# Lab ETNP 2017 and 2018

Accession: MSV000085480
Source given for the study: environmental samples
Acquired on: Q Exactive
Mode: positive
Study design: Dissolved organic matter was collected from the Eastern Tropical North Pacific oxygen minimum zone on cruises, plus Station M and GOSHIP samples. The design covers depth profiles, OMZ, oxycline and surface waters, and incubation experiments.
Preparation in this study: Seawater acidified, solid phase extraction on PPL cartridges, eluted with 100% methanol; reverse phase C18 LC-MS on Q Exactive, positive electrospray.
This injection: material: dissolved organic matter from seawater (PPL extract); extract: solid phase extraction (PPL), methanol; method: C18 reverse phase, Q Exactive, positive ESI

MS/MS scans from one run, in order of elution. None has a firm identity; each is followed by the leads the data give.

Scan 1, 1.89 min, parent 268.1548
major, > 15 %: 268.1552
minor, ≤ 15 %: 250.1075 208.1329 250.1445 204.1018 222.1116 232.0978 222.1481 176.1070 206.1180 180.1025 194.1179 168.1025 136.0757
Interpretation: Ion formula C14H22NO4+; adduct and structure open.

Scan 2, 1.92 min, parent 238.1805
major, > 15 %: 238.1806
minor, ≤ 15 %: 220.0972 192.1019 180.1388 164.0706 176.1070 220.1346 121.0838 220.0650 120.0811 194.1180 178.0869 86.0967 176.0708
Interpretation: Small ions: 120.0811 C8H10N+, 86.0967 C5H12N+.

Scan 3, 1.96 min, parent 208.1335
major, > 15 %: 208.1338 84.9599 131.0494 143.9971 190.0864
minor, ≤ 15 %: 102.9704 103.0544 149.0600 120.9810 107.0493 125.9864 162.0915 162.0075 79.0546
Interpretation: Ion formula C12H18NO2+; adduct and structure open.

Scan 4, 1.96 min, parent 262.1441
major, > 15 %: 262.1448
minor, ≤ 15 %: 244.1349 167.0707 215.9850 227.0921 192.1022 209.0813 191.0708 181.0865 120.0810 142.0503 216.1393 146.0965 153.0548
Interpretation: Ion formula C15H20NO3+; adduct and structure open.
Peak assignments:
  120.0810 C8H10N+
  142.0503 C6H8NO3+
  146.0965 C10H12N+
  153.0548 C8H9O3+
  167.0707 C9H11O3+ (C6H9N lost)
  181.0865 C10H13O3+ (C5H7N lost)
  191.0708 C11H11O3+ (C4H9N lost)
  192.1022 C11H14NO2+ (C4H6O lost)
  216.1393 C14H18NO+ (CH2O2 lost)
  262.1448 C15H20NO3+ precursor

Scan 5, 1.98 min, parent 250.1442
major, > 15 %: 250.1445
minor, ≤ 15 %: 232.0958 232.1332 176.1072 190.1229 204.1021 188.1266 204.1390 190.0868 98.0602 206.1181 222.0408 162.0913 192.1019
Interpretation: Ion formula C14H20NO3+; adduct and structure open.
Peak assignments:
  98.0602 C5H8NO+
  162.0913 C10H12NO+ (C4H8O2 lost)
  176.1072 C11H14NO+ (C3H6O2 lost)
  190.0868 C11H12NO2+ (C3H8O lost)
  190.1229 C12H16NO+ (C2H4O2 lost)
  192.1019 C11H14NO2+ (C3H6O lost)
  204.1021 C12H14NO2+ (C2H6O lost)
  204.1390 C13H18NO+ (CH2O2 lost)
  206.1181 C12H16NO2+ (C2H4O lost)
  232.1332 C14H18NO2+ (H2O lost)
  250.1445 C14H20NO3+ precursor

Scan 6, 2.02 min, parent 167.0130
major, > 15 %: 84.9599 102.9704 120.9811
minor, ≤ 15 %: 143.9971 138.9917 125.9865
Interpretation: Likely inorganic or metal-containing ion.

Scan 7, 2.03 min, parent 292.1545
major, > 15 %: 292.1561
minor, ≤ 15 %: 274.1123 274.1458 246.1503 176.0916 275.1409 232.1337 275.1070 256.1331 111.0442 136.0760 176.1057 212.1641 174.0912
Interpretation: Ion C16H22NO4+, likely [M+H]+ of C16H21NO4; structure open.
Ranked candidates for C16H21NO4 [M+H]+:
  4-cyano-4-(3,4-dimethoxyphenyl)-5-methylhexanoic acid, COc1ccc(C(C#N)(CCC(=O)O)C(C)C)cc1OC 0.19
  O=C1C=C2C(O)(CCCN3CCC4=CCC(O)CC423)CO1 0.07
  CN1C(=O)CCc2cc(C(O)CC(C)(C)C(=O)O)ccc21 0.03
  none of these 0.71
Peak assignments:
  111.0442 C6H7O2+
  136.0760 C8H10NO+
  174.0912 C11H12NO+
  176.0916 C7H14NO4+
  232.1337 C14H18NO2+ (C2H4O2 lost)
  256.1331 C16H18NO2+ (2 H2O lost)
  292.1561 C16H22NO4+ precursor

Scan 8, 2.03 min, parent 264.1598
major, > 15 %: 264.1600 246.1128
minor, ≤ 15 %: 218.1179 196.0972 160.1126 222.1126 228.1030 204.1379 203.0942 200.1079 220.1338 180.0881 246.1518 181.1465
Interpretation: Ion formula probably C15H22NO3+. This scan alone may not settle the call.
Peak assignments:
  160.1126 C11H14N+
  196.0972 C10H14NO3+ (C5H8 lost)
  200.1079 C13H14NO+ (C2H8O2 lost)
  204.1379 C13H18NO+ (C2H4O2 lost)
  218.1179 C13H16NO2+ (C2H6O lost)
  220.1338 C13H18NO2+ (C2H4O lost)
  222.1126 C12H16NO3+ (C3H6 lost)
  264.1600 C15H22NO3+ precursor

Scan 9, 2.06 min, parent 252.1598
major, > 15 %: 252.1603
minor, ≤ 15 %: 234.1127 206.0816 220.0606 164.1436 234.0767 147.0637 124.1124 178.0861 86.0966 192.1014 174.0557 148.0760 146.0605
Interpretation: Ion formula probably C14H22NO3+.

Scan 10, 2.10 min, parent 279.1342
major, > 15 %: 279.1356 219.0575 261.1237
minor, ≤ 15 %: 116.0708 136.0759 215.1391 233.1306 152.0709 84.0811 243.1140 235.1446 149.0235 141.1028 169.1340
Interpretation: Ion formula C14H19N2O4+; adduct and structure open. This scan alone may not settle the call.
Peak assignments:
  84.0811 C5H10N+
  116.0708 C5H10NO2+
  136.0759 C8H10NO+
  141.1028 C7H13N2O+
  149.0235 C8H5O3+
  152.0709 C8H10NO2+
  235.1446 C13H19N2O2+ (CO2 lost)
  243.1140 C14H15N2O2+ (2 H2O lost)
  261.1237 C14H17N2O3+ (H2O lost)
  279.1356 C14H19N2O4+ precursor

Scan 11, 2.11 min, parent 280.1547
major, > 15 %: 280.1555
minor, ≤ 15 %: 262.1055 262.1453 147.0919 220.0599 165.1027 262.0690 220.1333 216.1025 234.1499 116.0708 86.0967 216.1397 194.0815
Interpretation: Ion formula C15H22NO4+; adduct and structure open.

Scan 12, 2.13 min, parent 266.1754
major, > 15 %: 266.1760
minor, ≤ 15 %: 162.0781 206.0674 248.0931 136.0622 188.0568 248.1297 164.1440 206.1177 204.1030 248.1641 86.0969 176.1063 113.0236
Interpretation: Ion formula C15H24NO3+; adduct and structure open. This scan alone may not settle the call.

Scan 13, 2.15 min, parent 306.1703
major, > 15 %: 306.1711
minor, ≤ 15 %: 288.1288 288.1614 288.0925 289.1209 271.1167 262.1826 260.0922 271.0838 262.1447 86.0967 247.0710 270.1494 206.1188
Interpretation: Ion formula probably C17H24NO4+.
Peak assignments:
  86.0967 C5H12N+
  206.1188 C12H16NO2+
  262.1447 C15H20NO3+ (C2H4O lost)
  270.1494 C17H20NO2+ (2 H2O lost)
  306.1711 C17H24NO4+ precursor

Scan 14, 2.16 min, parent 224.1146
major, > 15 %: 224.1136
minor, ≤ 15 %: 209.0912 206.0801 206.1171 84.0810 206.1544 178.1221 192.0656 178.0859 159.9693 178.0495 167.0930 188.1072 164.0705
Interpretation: Ion formula probably C9H14N5O2+. The call may need more than this one scan.
Peak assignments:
  84.0810 C5H10N+
  167.0930 C7H11N4O+ (C2H3NO lost)
  178.0495 C7H6N4O2+•
  178.0859 C8H10N4O+•
  206.0801 C9H10N4O2+•
  209.0912 C8H11N5O2+•
  224.1136 C9H14N5O2+ precursor

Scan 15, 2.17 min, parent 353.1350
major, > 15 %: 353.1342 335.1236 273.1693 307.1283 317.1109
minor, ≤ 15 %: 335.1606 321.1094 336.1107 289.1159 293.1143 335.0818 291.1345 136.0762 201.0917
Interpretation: Ion formula probably C16H21N2O7+.
Peak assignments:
  136.0762 C8H10NO+
  201.0917 C13H13O2+
  289.1159 C12H19NO7+•
  291.1345 C15H19N2O4+ (CH2O3 lost)
  293.1143 C14H17N2O5+ (C2H4O2 lost)
  307.1283 C15H19N2O5+ (CH2O2 lost)
  321.1094 C15H17N2O6+ (CH4O lost)
  335.1236 C16H19N2O6+ (H2O lost)
  353.1342 C16H21N2O7+ precursor

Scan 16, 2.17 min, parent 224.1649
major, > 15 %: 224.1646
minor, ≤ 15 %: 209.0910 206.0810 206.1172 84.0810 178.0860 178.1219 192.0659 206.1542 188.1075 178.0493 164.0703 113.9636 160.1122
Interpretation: Ion formula probably C13H22NO2+.

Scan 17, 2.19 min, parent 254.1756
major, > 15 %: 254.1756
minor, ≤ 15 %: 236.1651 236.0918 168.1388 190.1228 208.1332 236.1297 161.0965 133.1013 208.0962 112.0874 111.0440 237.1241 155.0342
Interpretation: Ion formula probably C14H24NO3+.
Peak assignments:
  111.0440 C6H7O2+
  133.1013 C10H13+
  161.0965 C11H13O+ (C3H11NO2 lost)
  168.1388 C10H18NO+ (C4H6O2 lost)
  190.1228 C12H16NO+ (C2H8O2 lost)
  208.1332 C12H18NO2+ (C2H6O lost)
  236.1651 C14H22NO2+ (H2O lost)
  254.1756 C14H24NO3+ precursor

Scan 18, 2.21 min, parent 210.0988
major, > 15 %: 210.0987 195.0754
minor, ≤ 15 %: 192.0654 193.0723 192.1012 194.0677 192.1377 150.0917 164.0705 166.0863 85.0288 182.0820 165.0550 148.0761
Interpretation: Ion formula probably C8H12N5O2+.
Peak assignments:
  85.0288 C4H5O2+
  193.0723 C8H9N4O2+ (NH3 lost)
  194.0677 C7H8N5O2+ (CH4 lost)
  195.0754 C7H9N5O2+•
  210.0987 C8H12N5O2+ precursor

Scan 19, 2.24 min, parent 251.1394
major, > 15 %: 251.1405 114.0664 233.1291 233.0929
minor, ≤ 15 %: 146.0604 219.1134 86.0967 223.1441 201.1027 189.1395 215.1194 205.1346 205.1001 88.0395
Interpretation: Ion formula C13H19N2O3+; adduct and structure open.
Peak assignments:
  86.0967 C5H12N+
  88.0395 C3H6NO2+
  146.0604 C9H8NO+
  189.1395 C12H17N2+ (CH2O3 lost)
  201.1027 C12H13N2O+ (CH6O2 lost)
  205.1346 C12H17N2O+ (CH2O2 lost)
  219.1134 C12H15N2O2+ (CH4O lost)
  223.1441 C12H19N2O2+ (CO lost)
  233.1291 C13H17N2O2+ (H2O lost)
  251.1405 C13H19N2O3+ precursor

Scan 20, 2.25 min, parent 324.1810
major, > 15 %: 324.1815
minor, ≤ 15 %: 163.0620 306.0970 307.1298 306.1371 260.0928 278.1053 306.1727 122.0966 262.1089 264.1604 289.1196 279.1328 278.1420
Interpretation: Ion formula probably C17H26NO5+. This scan alone may not settle the call.

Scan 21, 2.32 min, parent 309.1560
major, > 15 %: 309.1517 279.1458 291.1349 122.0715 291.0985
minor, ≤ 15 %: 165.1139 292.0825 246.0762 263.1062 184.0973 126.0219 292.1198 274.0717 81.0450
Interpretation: Precursor loses CH2O to 279.1458. Small ions: 165.1139 C8H13N4+, 122.0715 C6H8N3+, 81.0450 C4H5N2+.

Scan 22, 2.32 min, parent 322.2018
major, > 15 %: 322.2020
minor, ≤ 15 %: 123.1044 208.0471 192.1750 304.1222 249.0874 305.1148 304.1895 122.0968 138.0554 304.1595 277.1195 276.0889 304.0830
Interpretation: Ion formula C18H28NO4+; adduct and structure open.

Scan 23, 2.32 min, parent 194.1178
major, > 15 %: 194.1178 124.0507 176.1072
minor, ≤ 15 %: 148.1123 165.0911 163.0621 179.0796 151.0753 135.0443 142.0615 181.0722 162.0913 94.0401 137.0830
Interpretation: Ion C11H16NO2+, likely [M+H]+ of C11H15NO2; structure open.

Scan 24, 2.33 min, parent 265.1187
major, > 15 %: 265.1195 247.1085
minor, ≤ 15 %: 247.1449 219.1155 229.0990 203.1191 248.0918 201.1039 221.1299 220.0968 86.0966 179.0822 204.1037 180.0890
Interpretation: Ion formula probably C13H17N2O4+.
Peak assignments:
  86.0966 C5H12N+
  179.0822 C9H11N2O2+ (C4H6O2 lost)
  203.1191 C12H15N2O+ (CH2O3 lost)
  220.0968 C12H14NO3+ (CH3NO lost)
  247.1085 C13H15N2O3+ (H2O lost)
  248.0918 C13H14NO4+ (NH3 lost)
  265.1195 C13H17N2O4+ precursor

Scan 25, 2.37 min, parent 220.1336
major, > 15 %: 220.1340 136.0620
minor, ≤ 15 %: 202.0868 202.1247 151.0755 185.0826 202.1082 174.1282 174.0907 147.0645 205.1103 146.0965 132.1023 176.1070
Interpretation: Ion formula probably C13H18NO2+.

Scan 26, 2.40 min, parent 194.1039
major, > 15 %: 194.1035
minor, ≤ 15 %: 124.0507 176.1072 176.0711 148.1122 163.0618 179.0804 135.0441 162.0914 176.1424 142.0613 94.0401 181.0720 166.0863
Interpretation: Ion formula probably C8H12N5O+.

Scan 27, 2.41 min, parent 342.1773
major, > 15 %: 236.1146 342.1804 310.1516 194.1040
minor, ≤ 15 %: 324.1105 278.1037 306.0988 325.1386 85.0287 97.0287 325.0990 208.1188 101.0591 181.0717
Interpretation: Precursor loses CH4O to 310.1516.

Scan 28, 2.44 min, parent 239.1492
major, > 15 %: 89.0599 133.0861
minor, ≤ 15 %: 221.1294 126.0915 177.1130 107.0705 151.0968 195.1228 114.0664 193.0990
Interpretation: Likely pentaethylene glycol, OCCOCCOCCOCCOCCO (C10H22O6, [M+H]+).
Ranked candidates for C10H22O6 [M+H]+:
  pentaethylene glycol, OCCOCCOCCOCCOCCO 0.84
  none of these 0.16
Peak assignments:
  89.0599 C4H9O2+ (*CCOCCO)
  133.0861 C6H13O3+ (*CCOCCOCCO)
  177.1130 C8H17O4+ (*CCOCCOCCOCCO)

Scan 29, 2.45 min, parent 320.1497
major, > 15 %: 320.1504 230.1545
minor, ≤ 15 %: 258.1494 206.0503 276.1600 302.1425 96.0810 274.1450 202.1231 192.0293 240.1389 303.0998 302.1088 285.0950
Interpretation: Ion formula probably C17H22NO5+.
Peak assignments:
  96.0810 C6H10N+
  192.0293 C9H6NO4+
  202.1231 C13H16NO+
  230.1545 C15H20NO+ (C2H2O4 lost)
  240.1389 C16H18NO+ (CH4O4 lost)
  258.1494 C16H20NO2+ (CH2O3 lost)
  274.1450 C16H20NO3+ (CH2O2 lost)
  276.1600 C16H22NO3+ (CO2 lost)
  320.1504 C17H22NO5+ precursor
